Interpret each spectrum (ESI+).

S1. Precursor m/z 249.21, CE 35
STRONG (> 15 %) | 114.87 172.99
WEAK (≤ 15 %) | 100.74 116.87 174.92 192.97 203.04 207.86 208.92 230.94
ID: Ion formula probably C13H29O4+. This spectrum alone may not be enough to confirm it. Retention time: 5.4 min.

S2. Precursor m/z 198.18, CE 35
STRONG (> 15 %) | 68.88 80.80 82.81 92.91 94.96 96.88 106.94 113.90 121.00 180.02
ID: Ion formula probably C12H24NO+. This spectrum alone may not be enough to confirm it. Retention time: 5.2 min.

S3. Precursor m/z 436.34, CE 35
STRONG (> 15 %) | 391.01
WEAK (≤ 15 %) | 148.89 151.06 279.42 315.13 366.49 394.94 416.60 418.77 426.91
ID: Ion formula probably C26H46NO4+. This spectrum alone may not be enough to confirm it. Retention time: 5.4 min.

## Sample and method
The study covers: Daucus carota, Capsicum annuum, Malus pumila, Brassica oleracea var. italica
MS platform: LTQ-FT (Thermo Fisher Scientific)
Sample: isolate: KDRI2022_SE62_KP013; organism: Spinacia oleracea; tissue: shoot
Dataset: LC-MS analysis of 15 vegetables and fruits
